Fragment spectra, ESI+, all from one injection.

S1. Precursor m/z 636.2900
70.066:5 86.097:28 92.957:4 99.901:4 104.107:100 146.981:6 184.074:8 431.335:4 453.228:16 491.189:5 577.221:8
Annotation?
Best ion formula, uncertain: C30H48NNaO10P+. This ion alone may not settle the call. Retention 265 s.

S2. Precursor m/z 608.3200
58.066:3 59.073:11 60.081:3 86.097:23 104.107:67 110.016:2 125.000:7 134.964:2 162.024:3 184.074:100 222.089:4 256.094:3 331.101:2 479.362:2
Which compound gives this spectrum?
Small ions: 104.107 C5H14NO+, 86.097 C5H12N+. No confident formula. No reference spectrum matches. Retention 286 s.

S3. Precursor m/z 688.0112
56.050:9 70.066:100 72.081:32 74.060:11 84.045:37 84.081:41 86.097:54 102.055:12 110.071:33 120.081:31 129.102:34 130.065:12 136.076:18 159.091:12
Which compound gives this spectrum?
Small ions: 129.102 C6H13N2O+, 120.081 C8H10N+, 110.071 C5H8N3+, 86.097 C5H12N+, 84.081 C5H10N+, 84.045 C4H6NO+, 72.081 C4H10N+, 70.066 C4H8N+. No confident formula. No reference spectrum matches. Retention 269 s.

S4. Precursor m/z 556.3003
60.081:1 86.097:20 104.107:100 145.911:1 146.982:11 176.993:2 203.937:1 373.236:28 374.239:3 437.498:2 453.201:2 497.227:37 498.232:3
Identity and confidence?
Losses from the precursor: C3H9N to 497.227. Ion C26H48NNaO8P+, likely [M+Na]+ of C26H48NO8P; structure open. Class: Glycerophospholipids. Retention 305 s.
Structure candidates for C26H48NO8P [M+Na]+, most likely first: CCCCCc1oc(CCCCCCC(=O)OCC(O)COP(=O)([O-])OCC[N+](C)(C)C)c(C)c1C (in silico), p=0.12; CCCCCc1oc(CCCCCCC(=O)OC(CO)COP(=O)([O-])OCC[N+](C)(C)C)c(C)c1C (in silico), p=0.05; something else, p=0.83

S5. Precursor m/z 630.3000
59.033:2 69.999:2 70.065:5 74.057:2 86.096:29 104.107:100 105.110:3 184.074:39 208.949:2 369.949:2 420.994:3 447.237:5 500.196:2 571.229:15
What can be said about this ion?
Losses from the precursor: C3H9N to 571.229. Small ions: 104.107 C5H14NO+, 86.096 C5H12N+. Tentative formulas, best first: C28H50NNaO11P+ 0.13. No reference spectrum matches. Retention 229 s.

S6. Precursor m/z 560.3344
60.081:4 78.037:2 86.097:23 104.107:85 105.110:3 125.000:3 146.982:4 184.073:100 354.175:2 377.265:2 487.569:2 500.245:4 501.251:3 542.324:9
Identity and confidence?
Best ion formula, uncertain: C28H51NO8P+. The call may need more than this one scan. Retention 305 s.

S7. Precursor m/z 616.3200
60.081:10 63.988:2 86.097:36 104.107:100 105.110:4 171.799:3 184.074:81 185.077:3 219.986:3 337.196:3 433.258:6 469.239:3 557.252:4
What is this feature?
Tentatively the lipid LPC 22:6;O3 (C30H50NO10P, [M+H]+). Retention 254 s.

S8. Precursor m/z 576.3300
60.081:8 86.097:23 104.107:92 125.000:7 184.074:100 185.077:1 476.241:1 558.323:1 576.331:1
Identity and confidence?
Ion C28H51NO9P+, likely [M+H]+ of C28H50NO9P; structure open. Class: Glycerophospholipids. Retention 284 s.

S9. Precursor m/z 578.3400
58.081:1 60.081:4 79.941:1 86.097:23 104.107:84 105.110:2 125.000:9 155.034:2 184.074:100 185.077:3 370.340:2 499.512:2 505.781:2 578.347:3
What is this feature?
Small ions: 104.107 C5H14NO+, 86.097 C5H12N+. No confident formula. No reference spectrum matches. Retention 292 s.

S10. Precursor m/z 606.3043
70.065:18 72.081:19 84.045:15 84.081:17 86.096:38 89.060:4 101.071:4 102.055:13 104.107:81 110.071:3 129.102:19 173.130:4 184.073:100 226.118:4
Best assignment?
Small ions: 129.102 C6H13N2O+, 104.107 C5H14NO+, 102.055 C4H8NO2+, 86.096 C5H12N+, 84.081 C5H10N+, 84.045 C4H6NO+, 72.081 C4H10N+, 70.065 C4H8N+. No confident formula. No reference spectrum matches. Retention 211 s.

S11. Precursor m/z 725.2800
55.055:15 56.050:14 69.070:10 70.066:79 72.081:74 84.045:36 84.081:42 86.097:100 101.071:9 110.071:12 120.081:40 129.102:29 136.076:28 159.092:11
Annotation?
Small ions: 136.076 C8H10NO+, 129.102 C6H13N2O+, 120.081 C8H10N+, 86.097 C5H12N+, 84.081 C5H10N+, 84.045 C4H6NO+, 72.081 C4H10N+, 70.066 C4H8N+. Tentative formulas, best first: C26H49N2O21+ 0.10. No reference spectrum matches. Retention 279 s.

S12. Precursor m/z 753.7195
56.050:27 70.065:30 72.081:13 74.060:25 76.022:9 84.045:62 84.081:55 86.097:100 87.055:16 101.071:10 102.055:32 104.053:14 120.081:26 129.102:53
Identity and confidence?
Small ions: 129.102 C6H13N2O+, 120.081 C8H10N+, 102.055 C4H8NO2+, 86.097 C5H12N+, 84.081 C5H10N+, 84.045 C4H6NO+, 70.065 C4H8N+, 56.050 C3H6N+. Tentative formulas, best first: C50H93N2O2+ 0.15. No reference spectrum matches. Retention 237 s.

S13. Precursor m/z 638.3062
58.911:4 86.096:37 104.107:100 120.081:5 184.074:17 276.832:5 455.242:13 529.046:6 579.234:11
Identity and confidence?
Losses from the precursor: C3H9N to 579.234. Tentatively the lipid LPC 22:6;O3 (C30H50NO10P, [M+Na]+). This ion alone may not settle the call. Retention 255 s.

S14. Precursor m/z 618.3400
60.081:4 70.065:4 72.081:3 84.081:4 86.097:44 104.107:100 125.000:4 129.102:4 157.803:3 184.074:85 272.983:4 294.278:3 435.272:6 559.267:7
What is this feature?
Small ions: 104.107 C5H14NO+, 86.097 C5H12N+. Tentative formulas, best first: C35H49NNaO7+ 0.11. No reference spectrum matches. Retention 247 s.

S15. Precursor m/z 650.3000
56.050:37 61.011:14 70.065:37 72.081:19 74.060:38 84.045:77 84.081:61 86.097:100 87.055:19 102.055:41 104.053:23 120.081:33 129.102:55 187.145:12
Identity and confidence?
Small ions: 129.102 C6H13N2O+, 102.055 C4H8NO2+, 86.097 C5H12N+, 84.081 C5H10N+, 84.045 C4H6NO+, 74.060 C3H8NO+, 70.065 C4H8N+, 56.050 C3H6N+. No confident formula. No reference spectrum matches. Retention 242 s.

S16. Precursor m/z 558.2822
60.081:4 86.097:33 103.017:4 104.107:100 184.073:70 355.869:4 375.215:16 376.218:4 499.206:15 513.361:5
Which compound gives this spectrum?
Small ions: 104.107 C5H14NO+, 86.097 C5H12N+. No confident formula. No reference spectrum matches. Retention 250 s.

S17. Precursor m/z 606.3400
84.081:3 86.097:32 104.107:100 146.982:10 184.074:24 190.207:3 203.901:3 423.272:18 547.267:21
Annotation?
Losses from the precursor: C3H9N to 547.267. Small ions: 104.107 C5H14NO+, 86.097 C5H12N+. Tentative formulas, best first: C34H49NNaO7+ 0.15. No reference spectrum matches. Retention 246 s.

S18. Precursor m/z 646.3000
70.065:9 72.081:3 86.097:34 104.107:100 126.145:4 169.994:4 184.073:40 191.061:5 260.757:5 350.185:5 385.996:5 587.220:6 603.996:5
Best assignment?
Small ions: 104.107 C5H14NO+, 86.097 C5H12N+, 70.065 C4H8N+. No confident formula. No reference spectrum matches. Retention 218 s.

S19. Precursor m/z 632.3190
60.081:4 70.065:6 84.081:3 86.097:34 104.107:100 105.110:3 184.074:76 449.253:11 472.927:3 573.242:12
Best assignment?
Small ions: 104.107 C5H14NO+, 86.097 C5H12N+, 70.065 C4H8N+. No confident formula. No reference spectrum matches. Retention 216 s.

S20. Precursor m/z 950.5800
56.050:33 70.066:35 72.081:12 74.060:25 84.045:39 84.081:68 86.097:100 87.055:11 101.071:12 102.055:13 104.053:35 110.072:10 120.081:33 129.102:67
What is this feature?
Small ions: 129.102 C6H13N2O+, 120.081 C8H10N+, 86.097 C5H12N+, 84.081 C5H10N+, 84.045 C4H6NO+, 74.060 C3H8NO+, 70.066 C4H8N+, 56.050 C3H6N+. No confident formula. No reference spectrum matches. Retention 241 s.

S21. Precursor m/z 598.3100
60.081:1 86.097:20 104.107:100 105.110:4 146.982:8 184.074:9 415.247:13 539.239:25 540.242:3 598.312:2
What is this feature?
Losses from the precursor: C3H9N to 539.239. Best ion formula, uncertain: C28H50NNaO9P+. Class: Glycerophospholipids. Retention 284 s.

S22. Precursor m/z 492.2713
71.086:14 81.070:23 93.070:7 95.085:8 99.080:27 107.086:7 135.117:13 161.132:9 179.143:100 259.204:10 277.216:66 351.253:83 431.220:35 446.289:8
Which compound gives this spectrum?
Losses from the precursor: C2H8NO4P to 351.253. Best ion formula, uncertain: C23H43NO8P+. Retention 301 s.

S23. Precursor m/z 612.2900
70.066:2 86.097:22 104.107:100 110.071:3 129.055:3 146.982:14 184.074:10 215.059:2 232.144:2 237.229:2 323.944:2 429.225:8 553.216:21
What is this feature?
Losses from the precursor: C3H9N to 553.216. Best ion formula, uncertain: C28H48NNaO10P+. Retention 250 s.

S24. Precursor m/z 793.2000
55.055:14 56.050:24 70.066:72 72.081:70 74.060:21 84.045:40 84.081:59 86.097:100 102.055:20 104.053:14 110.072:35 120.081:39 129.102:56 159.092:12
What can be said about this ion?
Small ions: 129.102 C6H13N2O+, 120.081 C8H10N+, 86.097 C5H12N+, 84.081 C5H10N+, 84.045 C4H6NO+, 72.081 C4H10N+, 70.066 C4H8N+, 56.050 C3H6N+. No confident formula. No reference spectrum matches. Retention 265 s.

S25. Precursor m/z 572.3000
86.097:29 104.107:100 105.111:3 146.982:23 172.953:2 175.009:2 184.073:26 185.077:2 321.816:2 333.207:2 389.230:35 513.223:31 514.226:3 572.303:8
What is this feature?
Small ions: 104.107 C5H14NO+, 86.097 C5H12N+. No confident formula. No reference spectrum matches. Retention 283 s.

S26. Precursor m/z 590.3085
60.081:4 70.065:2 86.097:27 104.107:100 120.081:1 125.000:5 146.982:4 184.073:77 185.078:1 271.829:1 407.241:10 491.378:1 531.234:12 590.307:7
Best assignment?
Small ions: 104.107 C5H14NO+, 86.097 C5H12N+. Tentative formulas, best first: C33H45NNaO7+ 0.36. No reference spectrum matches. Retention 236 s.

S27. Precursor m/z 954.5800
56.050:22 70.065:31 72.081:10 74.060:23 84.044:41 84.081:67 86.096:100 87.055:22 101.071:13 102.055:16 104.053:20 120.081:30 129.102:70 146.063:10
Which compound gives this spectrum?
Small ions: 120.081 C8H10N+, 87.055 C3H7N2O+, 86.096 C5H12N+, 84.081 C5H10N+, 84.044 C4H6NO+, 74.060 C3H8NO+, 70.065 C4H8N+, 56.050 C3H6N+. No confident formula. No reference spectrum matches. Retention 240 s.

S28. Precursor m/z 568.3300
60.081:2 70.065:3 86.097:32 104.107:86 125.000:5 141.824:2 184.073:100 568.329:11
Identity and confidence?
Small ions: 104.107 C5H14NO+, 86.097 C5H12N+. Tentative formulas, best first: C24H51NNaO12+ 0.25. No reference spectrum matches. Retention 236 s.

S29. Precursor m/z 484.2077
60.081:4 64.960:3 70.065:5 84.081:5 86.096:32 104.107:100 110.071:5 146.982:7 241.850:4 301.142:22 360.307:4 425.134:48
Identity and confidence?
Losses from the precursor: C3H9N to 425.134. Small ions: 104.107 C5H14NO+, 86.096 C5H12N+, 70.065 C4H8N+. Tentative formulas, best first: C25H30N3O7+ 0.48. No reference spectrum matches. Retention 209 s.

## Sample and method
Species: Mus musculus
MS platform: Q Exactive
Study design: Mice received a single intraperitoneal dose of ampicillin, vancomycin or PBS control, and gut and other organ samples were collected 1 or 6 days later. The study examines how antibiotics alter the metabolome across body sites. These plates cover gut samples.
Extract: methanol-water (1:1)
Method: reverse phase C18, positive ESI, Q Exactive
Data set: ABX 3D Mouse Plates 1-16
Accession: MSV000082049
